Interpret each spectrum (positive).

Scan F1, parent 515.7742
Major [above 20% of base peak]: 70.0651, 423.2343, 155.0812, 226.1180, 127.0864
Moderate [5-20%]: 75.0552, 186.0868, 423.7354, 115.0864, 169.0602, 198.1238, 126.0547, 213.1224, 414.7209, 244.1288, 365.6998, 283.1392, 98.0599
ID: Low-mass fragments fit 169.0602 C7H9N2O3+, 155.0812 C7H11N2O2+, 127.0864 C6H11N2O+, 126.0547 C6H8NO2+, 115.0864 C5H11N2O+, 98.0599 C5H8NO+, 75.0552 C2H7N2O+, 70.0651 C4H8N+. No confident formula. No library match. Elutes at 475 s.

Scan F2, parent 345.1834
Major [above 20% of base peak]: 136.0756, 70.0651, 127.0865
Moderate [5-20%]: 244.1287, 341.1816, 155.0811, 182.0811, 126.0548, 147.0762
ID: Low-mass fragments fit 155.0811 C7H11N2O2+, 147.0762 C5H11N2O3+, 136.0756 C8H10NO+, 127.0865 C6H11N2O+, 126.0548 C6H8NO2+, 70.0651 C4H8N+. Tentative formulas, best first: C16H29N2O4S+ (83% of fragment height). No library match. Elutes at 477 s.

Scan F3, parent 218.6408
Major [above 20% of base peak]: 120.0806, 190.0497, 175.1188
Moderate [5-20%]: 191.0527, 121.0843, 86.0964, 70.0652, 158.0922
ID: No confident formula. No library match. Elutes at 477 s.

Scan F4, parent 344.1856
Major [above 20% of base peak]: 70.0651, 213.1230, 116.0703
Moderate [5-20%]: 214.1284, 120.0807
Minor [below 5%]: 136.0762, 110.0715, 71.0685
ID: Low-mass fragments fit 120.0807 C8H10N+, 116.0703 C5H10NO2+, 70.0651 C4H8N+. No confident formula. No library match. Elutes at 477 s.

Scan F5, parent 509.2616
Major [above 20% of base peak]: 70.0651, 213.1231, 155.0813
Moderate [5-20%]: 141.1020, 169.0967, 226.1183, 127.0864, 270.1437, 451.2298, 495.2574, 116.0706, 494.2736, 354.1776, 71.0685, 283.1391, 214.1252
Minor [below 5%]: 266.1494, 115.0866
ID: Low-mass fragments fit 169.0967 C8H13N2O2+, 155.0813 C7H11N2O2+, 141.1020 C7H13N2O+, 127.0864 C6H11N2O+, 116.0706 C5H10NO2+, 70.0651 C4H8N+. No confident formula. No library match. Elutes at 478 s.

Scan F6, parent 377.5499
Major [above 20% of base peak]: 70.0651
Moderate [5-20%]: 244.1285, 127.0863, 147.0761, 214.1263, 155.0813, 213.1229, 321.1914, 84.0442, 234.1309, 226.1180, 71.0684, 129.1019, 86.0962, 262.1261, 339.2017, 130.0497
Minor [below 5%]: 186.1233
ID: Low-mass fragments fit 155.0813 C7H11N2O2+, 147.0761 C5H11N2O3+, 130.0497 C5H8NO3+, 129.1019 C6H13N2O+, 127.0863 C6H11N2O+, 86.0962 C5H12N+, 84.0442 C4H6NO+, 70.0651 C4H8N+. No confident formula. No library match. Elutes at 481 s.

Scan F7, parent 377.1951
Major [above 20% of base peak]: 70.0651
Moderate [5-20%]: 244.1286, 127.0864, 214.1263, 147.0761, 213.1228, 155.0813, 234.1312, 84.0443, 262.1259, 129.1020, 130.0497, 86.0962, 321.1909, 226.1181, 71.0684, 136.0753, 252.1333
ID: Low-mass fragments fit 155.0813 C7H11N2O2+, 147.0761 C5H11N2O3+, 136.0753 C8H10NO+, 130.0497 C5H8NO3+, 129.1020 C6H13N2O+, 127.0864 C6H11N2O+, 86.0962 C5H12N+, 84.0443 C4H6NO+, 70.0651 C4H8N+. No confident formula. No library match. Elutes at 482 s.

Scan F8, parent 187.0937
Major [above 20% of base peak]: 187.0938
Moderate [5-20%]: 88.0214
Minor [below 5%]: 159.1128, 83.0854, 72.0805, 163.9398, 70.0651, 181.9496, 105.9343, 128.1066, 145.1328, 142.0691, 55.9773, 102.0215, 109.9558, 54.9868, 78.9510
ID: Low-mass fragments fit 70.0651 C4H8N+. No confident formula. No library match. Elutes at 485 s.

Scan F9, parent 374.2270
Major [above 20% of base peak]: 86.0963 [C5H12N+], 199.1802 [C11H23N2O+], 227.1749 [C12H23N2O2+]
Moderate [5-20%]: 261.1440 [C11H21N2O5+], 148.0605 [C5H10NO4+], 70.0651 [C4H8N+]
ID: [M+H]+ of C17H31N3O6; a weak lead is Ile-Ile-Glu, CCC(C)C(N)C(=O)NC(C(=O)NC(CCC(=O)O)C(=O)O)C(C)CC or something close to it. Elutes at 488 s.
Possible structures for C17H31N3O6 [M+H]+ (probability): Ile-Ile-Glu, CCC(C)C(N)C(=O)NC(C(=O)NC(CCC(=O)O)C(=O)O)C(C)CC, p=0.08; Leu-Leu-Glu, CC(C)CC(N)C(=O)NC(CC(C)C)C(=O)NC(CCC(=O)O)C(=O)O, p=0.08; Ile-Leu-Glu, CCC(C)C(N)C(=O)NC(CC(C)C)C(=O)NC(CCC(=O)O)C(=O)O, p=0.07; Leu-Ile-Glu, CCC(C)C(NC(=O)C(N)CC(C)C)C(=O)NC(CCC(=O)O)C(=O)O, p=0.05; something else, p=0.72

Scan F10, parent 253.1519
Major [above 20% of base peak]: 253.1517 [C11H22N2NaO3+ (precursor)], 166.0859 [C9H12NO2+ loss of C2H10NNaO]
Moderate [5-20%]: 60.0446 [C2H6NO+], 120.0806 [C8H10N+], 140.0682 [C5H11NNaO2+], 154.0837 [C6H13NNaO2+ loss of C5H9NO], 207.1134
Minor [below 5%]: 70.0653 [C4H8N+], 235.1065, 54.0135
ID: C11H22N2NaO3+; most likely C11H22N2O3 as [M+Na]+. No structure assigned. Elutes at 488 s.

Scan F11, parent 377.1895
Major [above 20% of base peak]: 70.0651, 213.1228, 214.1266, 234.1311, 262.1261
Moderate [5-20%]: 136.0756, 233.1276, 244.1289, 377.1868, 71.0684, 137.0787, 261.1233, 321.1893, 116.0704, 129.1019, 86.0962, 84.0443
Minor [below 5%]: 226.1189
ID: Low-mass fragments fit 136.0756 C8H10NO+, 129.1019 C6H13N2O+, 116.0704 C5H10NO2+, 86.0962 C5H12N+, 84.0443 C4H6NO+, 70.0651 C4H8N+. No confident formula. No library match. Elutes at 489 s.

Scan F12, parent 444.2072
Major [above 20% of base peak]: 133.0605 [C4H9N2O3+], 86.0963 [C5H12N+]
Moderate [5-20%]: 246.1446 [C10H20N3O4+], 87.0551 [C3H7N2O+], 101.0709 [C4H9N2O+], 266.1481, 229.1172 [C10H17N2O4+], 70.0651 [C4H8N+], 381.1756 [C17H25N4O6+ loss of CH5NO2]
ID: C18H30N5O8+; most likely C18H29N5O8 as [M+H]+. No structure assigned. Elutes at 490 s.
Possible structures for C18H29N5O8 [M+H]+ (probability): CC(C)CC(NC(=O)C(CO)NC(=O)C1CCC(=O)N1)C(=O)NC(CC(N)=O)C(=O)O (in silico), p=0.16; something else, p=0.84

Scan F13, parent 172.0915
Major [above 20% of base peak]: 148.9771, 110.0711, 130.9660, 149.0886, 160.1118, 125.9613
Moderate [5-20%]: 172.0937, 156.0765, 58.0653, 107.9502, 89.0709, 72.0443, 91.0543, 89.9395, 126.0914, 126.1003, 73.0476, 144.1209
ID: Low-mass fragments fit 110.0711 C5H8N3+, 58.0653 C3H8N+. No confident formula. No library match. Elutes at 490 s.

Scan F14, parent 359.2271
Major [above 20% of base peak]: 86.0962 [C5H12N+], 199.1803 [C11H23N2O+], 133.0605 [C4H9N2O3+], 227.1750 [C12H23N2O2+], 70.0652 [C4H8N+]
Moderate [5-20%]: 246.1436 [C10H20N3O4+], 129.1023 [C6H13N2O+], 229.1214
Minor [below 5%]: 285.0424
ID: [M+H]+ of C16H30N4O5; a weak lead is Ile-Leu-Asn, CCC(C)C(N)C(=O)NC(CC(C)C)C(=O)NC(CC(N)=O)C(=O)O or something close to it. Elutes at 491 s.
Possible structures for C16H30N4O5 [M+H]+ (probability): Ile-Leu-Asn, CCC(C)C(N)C(=O)NC(CC(C)C)C(=O)NC(CC(N)=O)C(=O)O, p=0.11; Leu-Leu-Asn, CC(C)CC(N)C(=O)NC(CC(C)C)C(=O)NC(CC(N)=O)C(=O)O, p=0.06; Leu-Ile-Asn, CCC(C)C(NC(=O)C(N)CC(C)C)C(=O)NC(CC(N)=O)C(=O)O, p=0.05; Ile-Ile-Asn, CCC(C)C(N)C(=O)NC(C(=O)NC(CC(N)=O)C(=O)O)C(C)CC, p=0.05; something else, p=0.73

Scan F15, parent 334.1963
Major [above 20% of base peak]: 175.1075 [C7H15N2O3+], 203.1023 [C8H15N2O4+], 130.0861 [C6H12NO2+], 70.0652 [C4H8N+], 272.1603 [C12H22N3O4+ loss of C2H6O2], 157.0966 [C7H13N2O2+], 233.1499 [C10H21N2O4+], 74.0600 [C3H8NO+]
Moderate [5-20%]: 86.0962 [C5H12N+], 132.1017 [C6H14NO2+], 159.0759 [C6H11N2O3+], 112.0760 [C6H10NO+], 185.0921 [C8H13N2O3+], 187.1446 [C9H19N2O2+], 84.0445 [C4H6NO+], 334.1974 [C14H28N3O6+ (precursor)], 215.1391 [C10H19N2O3+], 316.1880
ID: [M+H]+ of C14H27N3O6; a weak lead is Thr-Thr-Leu, CC(C)CC(NC(=O)C(NC(=O)C(N)C(C)O)C(C)O)C(=O)O or something close to it. Likely class: Polypeptides. Elutes at 492 s.
Possible structures for C14H27N3O6 [M+H]+ (probability): Thr-Thr-Leu, CC(C)CC(NC(=O)C(NC(=O)C(N)C(C)O)C(C)O)C(=O)O, p=0.15; Thr-Thr-Ile, CCC(C)C(NC(=O)C(NC(=O)C(N)C(C)O)C(C)O)C(=O)O, p=0.11; something else, p=0.74

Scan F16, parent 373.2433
Major [above 20% of base peak]: 147.0762 [C5H11N2O3+], 86.0963 [C5H12N+], 199.1802 [C11H23N2O+], 130.0497 [C5H8NO3+]
Moderate [5-20%]: 260.1592 [C11H22N3O4+], 227.1744 [C12H23N2O2+], 101.0709 [C4H9N2O+]
Minor [below 5%]: 70.0652 [C4H8N+]
ID: [M+H]+ of C17H32N4O5; a weak lead is Ile-Ile-Gln, CCC(C)C(N)C(=O)NC(C(=O)NC(CCC(N)=O)C(=O)O)C(C)CC or something close to it. Elutes at 493 s.
Possible structures for C17H32N4O5 [M+H]+ (probability): Leu-Leu-Gln, CC(C)CC(N)C(=O)NC(CC(C)C)C(=O)NC(CCC(N)=O)C(=O)O, p=0.12; Ile-Ile-Gln, CCC(C)C(N)C(=O)NC(C(=O)NC(CCC(N)=O)C(=O)O)C(C)CC, p=0.09; Leu-Ile-Gln, CCC(C)C(NC(=O)C(N)CC(C)C)C(=O)NC(CCC(N)=O)C(=O)O, p=0.08; Ile-Leu-Gln, CCC(C)C(N)C(=O)NC(CC(C)C)C(=O)NC(CCC(N)=O)C(=O)O, p=0.07; something else, p=0.64

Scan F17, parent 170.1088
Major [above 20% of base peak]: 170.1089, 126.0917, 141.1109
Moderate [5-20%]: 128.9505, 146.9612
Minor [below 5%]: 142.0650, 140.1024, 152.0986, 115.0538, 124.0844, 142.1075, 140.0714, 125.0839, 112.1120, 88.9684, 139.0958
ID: Low-mass fragments fit 115.0538 C9H7+. No confident formula. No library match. Elutes at 494 s.

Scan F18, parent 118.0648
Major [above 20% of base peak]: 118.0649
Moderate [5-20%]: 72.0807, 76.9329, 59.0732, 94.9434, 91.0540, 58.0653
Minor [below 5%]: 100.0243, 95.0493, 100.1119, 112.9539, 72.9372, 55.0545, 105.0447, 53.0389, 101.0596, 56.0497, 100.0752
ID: Ion formula C8H8N+; adduct and structure open. Elutes at 494 s.

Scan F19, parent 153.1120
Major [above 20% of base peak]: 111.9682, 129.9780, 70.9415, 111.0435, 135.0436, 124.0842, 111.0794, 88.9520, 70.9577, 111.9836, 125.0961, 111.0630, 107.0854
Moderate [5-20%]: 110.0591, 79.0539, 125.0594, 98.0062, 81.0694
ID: No confident formula. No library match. Elutes at 496 s.

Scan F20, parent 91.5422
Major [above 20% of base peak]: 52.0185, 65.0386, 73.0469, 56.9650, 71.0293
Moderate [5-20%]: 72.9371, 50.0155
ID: No confident formula. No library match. Elutes at 498 s.

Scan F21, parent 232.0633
Major [above 20% of base peak]: 232.0633 [C9H14NO4S+ (precursor)], 153.0781 [C8H11NO2+•], 138.0549 [C7H8NO2+ loss of C2H6O2S]
Moderate [5-20%]: 152.0702 [C8H10NO2+ loss of CH4O2S]
Minor [below 5%]: 122.0597 [C7H8NO+], 174.1277, 170.0824, 185.1199, 168.0653 [C8H10NO3+ loss of CH4OS], 177.2050
ID: [M+H]+ of C9H13NO4S; best candidate, uncertain: 3,4-dimethoxy-2-(methylsulfonylmethyl)pyridine, COc1ccnc(CS(C)(=O)=O)c1OC. Elutes at 500 s.
Possible structures for C9H13NO4S [M+H]+ (probability): 3,4-dimethoxy-2-(methylsulfonylmethyl)pyridine, COc1ccnc(CS(C)(=O)=O)c1OC, p=0.54; something else, p=0.46

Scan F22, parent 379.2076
Major [above 20% of base peak]: 379.2078 [C17H27N6O4+ (precursor)], 232.1399 [C8H18N5O3+], 197.1029 [C8H13N4O2+]
Moderate [5-20%]: 214.1294 [C8H16N5O2+], 305.1601 [C15H21N4O3+ loss of C2H6N2O]
Minor [below 5%]: 166.0860 [C9H12NO2+], 140.0816 [C6H10N3O+], 70.0650 [C4H8N+], 344.1708 [C17H22N5O3+ loss of H2O + NH3], 120.0805 [C8H10N+], 115.0863 [C5H11N2O+]
ID: Likely Gly-Arg-Phe, NCC(=O)NC(CCCN=C(N)N)C(=O)NC(Cc1ccccc1)C(=O)O or a close isomer (C17H26N6O4, [M+H]+). Likely class: Polypeptides. Elutes at 500 s.
Possible structures for C17H26N6O4 [M+H]+ (probability): Gly-Arg-Phe, NCC(=O)NC(CCCN=C(N)N)C(=O)NC(Cc1ccccc1)C(=O)O, p=0.71; something else, p=0.29

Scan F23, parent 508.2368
Major [above 20% of base peak]: 508.2367 [C21H35N5NaO8+ (precursor)], 70.0651 [C4H8N+], 395.1525 [C15H24N4NaO7+]
Moderate [5-20%]: 379.1938 [C16H28N4NaO5+], 490.2245, 155.0816 [C7H11N2O2+], 127.0864 [C6H11N2O+], 266.1114 [C10H17N3NaO4+], 347.6944, 396.2225
Minor [below 5%]: 226.1176 [C10H16N3O3+], 491.2106 [C21H32N4NaO8+ loss of NH3], 280.0912, 252.1344 [C12H18N3O3+], 186.1237 [C8H16N3O2+], 101.0709 [C4H9N2O+], 298.1002 [C10H17N3NaO6+], 84.0442 [C4H6NO+]
ID: Tentative composition C21H35N5NaO8+. Elutes at 504 s.

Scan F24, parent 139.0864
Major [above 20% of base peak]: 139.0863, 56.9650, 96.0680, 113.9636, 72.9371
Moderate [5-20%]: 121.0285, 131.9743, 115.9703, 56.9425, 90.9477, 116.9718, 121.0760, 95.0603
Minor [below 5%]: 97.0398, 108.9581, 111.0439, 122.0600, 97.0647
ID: Precursor loses H2O to 121.0760, C3H6 to 97.0398. Low-mass fragments fit 122.0600 C7H8NO+, 121.0760 C7H9N2+, 97.0647 C6H9O+, 97.0398 C4H5N2O+, 95.0603 C5H7N2+. No confident formula. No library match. Elutes at 507 s.

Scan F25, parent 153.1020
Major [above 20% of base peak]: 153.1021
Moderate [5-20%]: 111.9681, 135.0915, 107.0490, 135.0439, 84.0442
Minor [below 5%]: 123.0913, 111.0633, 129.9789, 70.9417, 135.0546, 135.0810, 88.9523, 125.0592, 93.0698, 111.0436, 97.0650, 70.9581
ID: Tentative composition C8H13N2O+. Elutes at 509 s.

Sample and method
Sample origin: Homo sapiens
Sample: material: saliva; method: LC-MS/MS positive, data-dependent MS2 setting IE2
Dataset: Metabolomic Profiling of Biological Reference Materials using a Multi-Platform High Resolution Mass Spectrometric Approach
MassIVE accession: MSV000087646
